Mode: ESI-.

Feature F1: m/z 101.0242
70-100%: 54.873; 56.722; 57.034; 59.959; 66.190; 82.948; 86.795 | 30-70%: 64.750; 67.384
Tentative composition C4H5O3-. Some main peaks are unassigned, so the spectrum may be mixed. The spectrum may be mixed. Eluted at 2.8 min. Energy setting: 35.

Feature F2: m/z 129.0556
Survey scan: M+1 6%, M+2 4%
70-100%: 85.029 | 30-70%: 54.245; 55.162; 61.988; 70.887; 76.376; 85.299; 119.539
Tentative composition C6H9O3-. This scan alone may not settle the call. Some main peaks are unassigned, so the spectrum may be mixed. Eluted at 2.8 min. Energy setting: 35.

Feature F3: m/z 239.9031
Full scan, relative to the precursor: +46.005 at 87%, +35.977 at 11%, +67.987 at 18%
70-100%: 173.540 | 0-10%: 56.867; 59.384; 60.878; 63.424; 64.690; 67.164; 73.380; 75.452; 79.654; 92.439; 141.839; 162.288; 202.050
Reads as inorganic or metal-containing ion. This scan alone may not settle the call. Eluted at 2.8 min. Energy setting: 35.

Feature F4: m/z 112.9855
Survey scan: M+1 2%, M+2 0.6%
70-100%: 68.995 [CF3- loss of CO2] | 0-10%: 54.035; 65.929; 69.034; 84.990 [CF3O- loss of CO]; 97.955
Likely formula C2HF3O2 ([M-H]-, ion C2F3O2-). This scan alone may not settle the call. Eluted at 2.8 min. Energy setting: 35.
Possible structures for C2HF3O2 [M-H]- (probability): 37% Trifluoroacetic acid, O=C(O)C(F)(F)F | 23% 2,2-difluoro-2-hydroxyacetyl fluoride, O=C(F)C(O)(F)F | 40% not listed

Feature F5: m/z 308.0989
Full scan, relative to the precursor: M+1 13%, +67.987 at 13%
70-100%: 87.008 [C3H3O3-] | 10-30%: 98.061 [C5H8NO-]; 149.981 | 0-10%: 59.014 [C2H3O2-]; 61.988; 111.131; 149.934; 149.973; 149.989; 149.998; 150.006; 170.045 [C7H8NO4-]
Tentatively N-acetylneuraminate, CC(=O)NC1C(O)CC(O)(C(=O)O)OC1C(O)C(O)CO (C11H19NO9, [M-H]-). Likely class: Organooxygen compounds. Eluted at 2.8 min. Energy setting: 35.
Possible structures for C11H19NO9 [M-H]- (probability): 67% N-acetylneuraminate, CC(=O)NC1C(O)CC(O)(C(=O)O)OC1C(O)C(O)CO | 6% Aceneuramic acid, CC(=O)NC(C(O)CC(=O)C(=O)O)C(O)C(O)C(O)CO | 27% not listed

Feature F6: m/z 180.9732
70-100%: 112.985 [C2F3O2- loss of CHNaO2] | 30-70%: 92.993; 136.983 [C2HF3NaO2- loss of CO2] | 10-30%: 101.999; 156.957 | 0-10%: 69.986; 74.946; 107.951
[M-H+HCOONa]- of C2HF3O2, probably Trifluoroacetic acid, O=C(O)C(F)(F)F. This ion alone may not settle the call. The spectrum may be mixed. Eluted at 2.8 min. Energy setting: 35.

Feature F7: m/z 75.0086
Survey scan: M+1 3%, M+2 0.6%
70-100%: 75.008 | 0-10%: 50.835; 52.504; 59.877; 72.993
The ion is C2H3O3-. This scan alone may not settle the call. Eluted at 2.8 min. Energy setting: 35.

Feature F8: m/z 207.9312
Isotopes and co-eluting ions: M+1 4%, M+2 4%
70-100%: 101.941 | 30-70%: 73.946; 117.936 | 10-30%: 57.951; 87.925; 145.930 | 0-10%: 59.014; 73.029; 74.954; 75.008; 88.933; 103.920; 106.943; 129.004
Reads as inorganic or metal-containing ion. Eluted at 2.8 min. Energy setting: 35.

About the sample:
Organism or sample type: Homo sapiens
Instrument: Thermo Fusion Tribrid Orbitrap
Preparation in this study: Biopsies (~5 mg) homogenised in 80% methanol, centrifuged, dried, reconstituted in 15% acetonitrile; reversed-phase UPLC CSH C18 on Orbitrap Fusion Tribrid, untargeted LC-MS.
Material: colon biopsy
Clinical group: non-IBD control
Treatment: none (non-IBD control)
Sample metadata: factor: Control; sample source: Biopsy
Dataset: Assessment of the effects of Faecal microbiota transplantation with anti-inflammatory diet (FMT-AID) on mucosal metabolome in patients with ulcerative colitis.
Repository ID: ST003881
